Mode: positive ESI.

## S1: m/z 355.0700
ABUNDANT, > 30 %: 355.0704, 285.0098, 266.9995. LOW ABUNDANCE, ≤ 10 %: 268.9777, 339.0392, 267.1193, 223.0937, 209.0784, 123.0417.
Reads as siloxane background ion. (p = 0.95). Retention time: 10.3 min.

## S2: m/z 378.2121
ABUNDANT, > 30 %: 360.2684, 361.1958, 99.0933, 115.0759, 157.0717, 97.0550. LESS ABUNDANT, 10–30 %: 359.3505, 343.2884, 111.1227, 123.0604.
Small ions: 115.0759 C6H11O2+. Retention time: 10.4 min.

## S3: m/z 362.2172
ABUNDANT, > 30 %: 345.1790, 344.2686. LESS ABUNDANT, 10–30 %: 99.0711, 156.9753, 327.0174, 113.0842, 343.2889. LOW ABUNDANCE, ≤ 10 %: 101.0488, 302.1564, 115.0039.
Ion formula C17H32NO7+; adduct and structure open. A better scan would help confirm this. Retention time: 10.5 min.

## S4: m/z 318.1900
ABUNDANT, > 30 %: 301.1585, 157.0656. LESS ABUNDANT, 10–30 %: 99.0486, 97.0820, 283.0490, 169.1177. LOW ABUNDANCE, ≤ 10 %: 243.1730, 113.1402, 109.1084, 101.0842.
Ion formula C15H28NO6+; adduct and structure open. A better scan would help confirm this. Some main peaks are unassigned, so the spectrum may be mixed. Retention time: 9.8 min.

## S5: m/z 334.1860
ABUNDANT, > 30 %: 317.2835, 97.0646 [C6H9O+], 99.0437 [C5H7O2+], 109.1010 [C8H13+]. LESS ABUNDANT, 10–30 %: 95.0852 [C7H11+], 169.0863 [C9H13O3+], 101.0595 [C5H9O2+], 316.1916, 115.0750 [C6H11O2+], 131.0706 [C6H11O3+].
Tentative composition C15H28NO7+. The call may need more than this one scan. (p = 0.73). Retention time: 10.9 min.

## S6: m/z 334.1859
ABUNDANT, > 30 %: 97.0648 [C6H9O+], 169.0858 [C9H13O3+], 99.0438 [C5H7O2+], 215.1276 [C11H19O4+], 115.0755 [C6H11O2+], 113.0597 [C6H9O2+], 123.0810 [C8H11O+], 131.0705 [C6H11O3+], 101.0595 [C5H9O2+], 109.0647 [C7H9O+].
Tentative composition C15H28NO7+. The call may need more than this one scan. (p = 0.81). Retention time: 10.6 min.

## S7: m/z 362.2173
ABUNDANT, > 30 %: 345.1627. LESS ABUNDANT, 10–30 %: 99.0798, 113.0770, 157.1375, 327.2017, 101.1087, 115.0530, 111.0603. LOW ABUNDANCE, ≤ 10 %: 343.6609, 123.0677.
Ion formula C17H32NO7+; adduct and structure open. A better scan would help confirm this. Retention time: 10.0 min.

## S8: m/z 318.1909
ABUNDANT, > 30 %: 99.0438 [C5H7O2+], 97.0646 [C6H9O+], 157.0860 [C8H13O3+], 115.0754 [C6H11O2+]. LESS ABUNDANT, 10–30 %: 101.0596 [C5H9O2+]. LOW ABUNDANCE, ≤ 10 %: 113.0598 [C6H9O2+], 95.0853 [C7H11+], 141.0915 [C8H13O2+], 123.0801 [C8H11O+], 169.0862 [C9H13O3+].
Likely formula C15H24O6 ([M+NH4]+, ion C15H28NO6+). (p = 0.87). Retention time: 10.6 min.
Candidates for C15H24O6 [M+NH4]+, with the chance of each: CC=COC1C(C2COC(C)(C)O2)OC2OC(C)(C)OC21 11%; something else 89%

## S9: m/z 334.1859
ABUNDANT, > 30 %: 317.2840, 97.0645 [C6H9O+]. LESS ABUNDANT, 10–30 %: 99.0440 [C5H7O2+], 215.1280 [C11H19O4+], 109.1014 [C8H13+], 131.0705 [C6H11O3+], 101.0594 [C5H9O2+], 316.1906, 95.0852 [C7H11+], 115.0755 [C6H11O2+].
Tentative composition C15H28NO7+. The call may need more than this one scan. (p = 0.80). Retention time: 10.7 min.

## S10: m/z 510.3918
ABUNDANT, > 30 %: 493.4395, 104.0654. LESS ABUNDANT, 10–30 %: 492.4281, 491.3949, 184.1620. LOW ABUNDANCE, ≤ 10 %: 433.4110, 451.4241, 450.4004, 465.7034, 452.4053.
Tentative composition C26H57NO6P+. A better scan would help confirm this. Retention time: 10.1 min.

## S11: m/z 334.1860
ABUNDANT, > 30 %: 97.0647 [C6H9O+], 99.0440 [C5H7O2+], 215.1289, 169.0863 [C9H13O3+], 113.0599 [C6H9O2+], 101.0595 [C5H9O2+], 109.0648 [C7H9O+], 115.0752 [C6H11O2+], 131.0703 [C6H11O3+], 111.0804 [C7H11O+].
Tentative composition C15H28NO7+. The call may need more than this one scan. (p = 0.80). Retention time: 9.9 min.

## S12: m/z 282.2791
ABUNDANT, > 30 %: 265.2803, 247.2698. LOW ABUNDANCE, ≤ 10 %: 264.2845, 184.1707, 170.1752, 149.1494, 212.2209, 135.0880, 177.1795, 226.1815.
Tentative composition C18H36NO+. Some main peaks are unassigned, so the spectrum may be mixed. Retention time: 9.9 min.

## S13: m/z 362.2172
ABUNDANT, > 30 %: 99.0439 [C5H7O2+], 97.0645 [C6H9O+], 113.0599 [C6H9O2+], 123.0805 [C8H11O+], 101.0595 [C5H9O2+]. LESS ABUNDANT, 10–30 %: 115.0755 [C6H11O2+], 111.0803 [C7H11O+], 131.0703 [C6H11O3+], 157.0855 [C8H13O3+], 306.1246.
Likely formula C17H28O7 ([M+NH4]+, ion C17H32NO7+). (p = 0.78). Retention time: 10.5 min.

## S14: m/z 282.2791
ABUNDANT, > 30 %: 282.2792 [C18H36NO+ precursor], 247.2422 [C18H31+ loss of H2O + NH3]. LESS ABUNDANT, 10–30 %: 265.2529 [C18H33O+ loss of NH3], 97.1010 [C7H13+], 135.1170 [C10H15+]. LOW ABUNDANCE, ≤ 10 %: 114.0914 [C6H12NO+], 149.1327 [C11H17+], 111.1168 [C8H15+], 128.1071 [C7H14NO+], 95.0854 [C7H11+].
A weak lead: FA 18:1 amide, C18H35NO, [M+H]+. (p = 0.53). Retention time: 9.9 min.

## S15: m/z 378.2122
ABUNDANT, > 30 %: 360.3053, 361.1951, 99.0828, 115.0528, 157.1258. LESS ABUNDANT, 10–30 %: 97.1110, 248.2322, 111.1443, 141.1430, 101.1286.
Tentative composition C17H32NO8+. A better scan would help confirm this. Retention time: 9.9 min.

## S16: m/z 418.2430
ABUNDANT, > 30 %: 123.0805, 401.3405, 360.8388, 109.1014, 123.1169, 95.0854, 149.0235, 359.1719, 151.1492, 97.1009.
Small ions: 123.1169 C9H15+, 123.0805 C8H11O+, 109.1014 C8H13+, 97.1009 C7H13+, 95.0854 C7H11+. Retention time: 10.1 min.

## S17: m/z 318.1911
ABUNDANT, > 30 %: 99.0439 [C5H7O2+], 97.0646 [C6H9O+], 157.0861 [C8H13O3+], 115.0754 [C6H11O2+]. LESS ABUNDANT, 10–30 %: 101.0596 [C5H9O2+], 141.0915 [C8H13O2+]. LOW ABUNDANCE, ≤ 10 %: 113.0597 [C6H9O2+], 95.0854 [C7H11+], 123.0805 [C8H11O+], 169.0855 [C9H13O3+].
Likely formula C15H24O6 ([M+NH4]+, ion C15H28NO6+). (p = 0.87). Retention time: 10.4 min.
Candidates for C15H24O6 [M+NH4]+, with the chance of each: CC=COC1C(C2COC(C)(C)O2)OC2OC(C)(C)OC21 11%; something else 89%

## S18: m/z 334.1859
ABUNDANT, > 30 %: 97.0647 [C6H9O+], 99.0438 [C5H7O2+], 215.1280 [C11H19O4+], 101.0595 [C5H9O2+], 113.0596 [C6H9O2+], 115.0752 [C6H11O2+], 169.0869 [C9H13O3+], 131.0704 [C6H11O3+]. LESS ABUNDANT, 10–30 %: 109.0648 [C7H9O+], 95.0861 [C7H11+].
Tentative composition C15H28NO7+. The call may need more than this one scan. (p = 0.79). Retention time: 10.4 min.

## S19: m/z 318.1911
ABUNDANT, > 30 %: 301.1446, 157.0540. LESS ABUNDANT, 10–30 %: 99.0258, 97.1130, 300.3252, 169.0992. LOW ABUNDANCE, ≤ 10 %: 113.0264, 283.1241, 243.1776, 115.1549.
Ion formula C15H28NO6+; adduct and structure open. A better scan would help confirm this. Some main peaks are unassigned, so the spectrum may be mixed. Retention time: 10.4 min.

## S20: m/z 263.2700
ABUNDANT, > 30 %: 132.1384 [C7H18NO+]. LESS ABUNDANT, 10–30 %: 104.9923, 245.2265. LOW ABUNDANCE, ≤ 10 %: 245.1540, 245.1169, 109.1012 [C8H13+], 123.0806, 217.1594, 137.0962, 203.1067.
Tentative composition C14H35N2O2+. (p = 0.74). Retention time: 10.0 min.

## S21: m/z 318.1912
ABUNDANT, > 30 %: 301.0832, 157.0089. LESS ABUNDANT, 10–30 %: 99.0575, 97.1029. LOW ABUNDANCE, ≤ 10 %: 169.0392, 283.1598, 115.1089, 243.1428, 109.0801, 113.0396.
Ion formula C15H28NO6+; adduct and structure open. A better scan would help confirm this. Some main peaks are unassigned, so the spectrum may be mixed. Retention time: 10.7 min.

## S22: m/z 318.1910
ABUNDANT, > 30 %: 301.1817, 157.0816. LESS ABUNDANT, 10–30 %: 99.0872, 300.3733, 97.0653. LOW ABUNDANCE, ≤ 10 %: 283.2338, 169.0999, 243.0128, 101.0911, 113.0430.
Ion formula C15H28NO6+; adduct and structure open. A better scan would help confirm this. Some main peaks are unassigned, so the spectrum may be mixed. Retention time: 10.0 min.

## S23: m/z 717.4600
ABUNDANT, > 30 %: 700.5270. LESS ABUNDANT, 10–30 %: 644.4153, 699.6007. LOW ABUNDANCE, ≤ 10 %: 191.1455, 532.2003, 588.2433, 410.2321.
Tentative composition C42H61N4O6+. A better scan would help confirm this. Some main peaks are unassigned, so the spectrum may be mixed. Retention time: 10.8 min.

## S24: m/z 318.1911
ABUNDANT, > 30 %: 99.0439 [C5H7O2+], 97.0647 [C6H9O+], 157.0861 [C8H13O3+], 115.0753 [C6H11O2+]. LESS ABUNDANT, 10–30 %: 101.0597 [C5H9O2+], 113.0596 [C6H9O2+], 123.0807 [C8H11O+]. LOW ABUNDANCE, ≤ 10 %: 141.0912 [C8H13O2+], 95.0853 [C7H11+], 125.0596 [C7H9O2+].
Likely formula C15H24O6 ([M+NH4]+, ion C15H28NO6+). (p = 0.87). Retention time: 10.9 min.
Candidates for C15H24O6 [M+NH4]+, with the chance of each: CC=COC1C(C2COC(C)(C)O2)OC2OC(C)(C)OC21 11%; something else 89%

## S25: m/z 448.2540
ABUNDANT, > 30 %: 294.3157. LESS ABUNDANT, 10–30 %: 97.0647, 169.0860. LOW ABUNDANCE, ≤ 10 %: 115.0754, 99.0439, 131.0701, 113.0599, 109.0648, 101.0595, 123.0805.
Small ions: 115.0754 C6H11O2+, 99.0439 C5H7O2+, 97.0647 C6H9O+. Retention time: 10.0 min.

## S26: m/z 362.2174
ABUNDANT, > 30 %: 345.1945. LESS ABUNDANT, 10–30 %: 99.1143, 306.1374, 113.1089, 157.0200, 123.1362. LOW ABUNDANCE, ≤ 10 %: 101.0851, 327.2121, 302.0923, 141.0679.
Ion formula C17H32NO7+; adduct and structure open. A better scan would help confirm this. Retention time: 10.6 min.

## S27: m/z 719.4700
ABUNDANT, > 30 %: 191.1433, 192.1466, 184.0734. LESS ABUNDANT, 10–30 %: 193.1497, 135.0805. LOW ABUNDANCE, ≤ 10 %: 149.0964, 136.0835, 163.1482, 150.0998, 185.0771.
Small ions: 149.0964 C10H13O+, 135.0805 C9H11O+. Retention time: 10.9 min.

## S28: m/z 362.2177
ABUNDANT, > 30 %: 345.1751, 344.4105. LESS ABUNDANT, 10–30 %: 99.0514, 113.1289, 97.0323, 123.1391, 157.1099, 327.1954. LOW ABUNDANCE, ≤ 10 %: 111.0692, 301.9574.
Tentative composition C17H32NO7+. A better scan would help confirm this. Retention time: 10.3 min.

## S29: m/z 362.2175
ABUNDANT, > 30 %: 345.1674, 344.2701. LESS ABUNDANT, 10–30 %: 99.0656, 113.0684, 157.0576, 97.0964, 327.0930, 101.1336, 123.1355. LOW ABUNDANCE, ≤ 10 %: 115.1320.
Tentative composition C17H32NO7+. A better scan would help confirm this. Retention time: 10.2 min.

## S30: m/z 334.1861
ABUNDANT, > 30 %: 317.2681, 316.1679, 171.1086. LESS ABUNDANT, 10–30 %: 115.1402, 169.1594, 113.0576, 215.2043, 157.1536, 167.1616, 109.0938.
Small ions: 169.1594 C11H21O+. Retention time: 10.3 min.

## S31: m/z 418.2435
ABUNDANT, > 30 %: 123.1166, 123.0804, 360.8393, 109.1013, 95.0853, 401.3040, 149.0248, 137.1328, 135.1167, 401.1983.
Small ions: 137.1328 C10H17+, 135.1167 C10H15+, 123.1166 C9H15+, 123.0804 C8H11O+, 109.1013 C8H13+, 95.0853 C7H11+. Retention time: 10.7 min.

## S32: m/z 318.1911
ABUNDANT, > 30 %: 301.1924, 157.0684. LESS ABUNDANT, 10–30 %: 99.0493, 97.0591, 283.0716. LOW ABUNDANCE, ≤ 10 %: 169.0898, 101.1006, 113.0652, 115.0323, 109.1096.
Ion formula C15H28NO6+; adduct and structure open. A better scan would help confirm this. Some main peaks are unassigned, so the spectrum may be mixed. Retention time: 10.9 min.

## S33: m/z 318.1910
ABUNDANT, > 30 %: 99.0439 [C5H7O2+], 97.0646 [C6H9O+], 157.0860 [C8H13O3+], 115.0754 [C6H11O2+]. LESS ABUNDANT, 10–30 %: 101.0594 [C5H9O2+], 113.0598 [C6H9O2+]. LOW ABUNDANCE, ≤ 10 %: 141.0912 [C8H13O2+], 123.0808 [C8H11O+], 95.0852 [C7H11+], 109.0649 [C7H9O+].
Likely formula C15H24O6 ([M+NH4]+, ion C15H28NO6+). (p = 0.87). Retention time: 10.0 min.
Candidates for C15H24O6 [M+NH4]+, with the chance of each: CC=COC1C(C2COC(C)(C)O2)OC2OC(C)(C)OC21 11%; something else 89%

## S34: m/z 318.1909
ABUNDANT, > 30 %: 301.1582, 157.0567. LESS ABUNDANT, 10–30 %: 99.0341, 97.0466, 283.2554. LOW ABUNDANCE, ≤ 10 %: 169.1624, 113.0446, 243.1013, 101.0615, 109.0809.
Ion formula C15H28NO6+; adduct and structure open. A better scan would help confirm this. Some main peaks are unassigned, so the spectrum may be mixed. Retention time: 10.6 min.

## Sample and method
Acquired on: LTQ Velos ETD
Study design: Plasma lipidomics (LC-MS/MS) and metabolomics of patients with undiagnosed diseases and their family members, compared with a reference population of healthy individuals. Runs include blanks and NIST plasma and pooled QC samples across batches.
Method: LC-MS/MS lipidomics, positive mode
Run type: pooled QC
Data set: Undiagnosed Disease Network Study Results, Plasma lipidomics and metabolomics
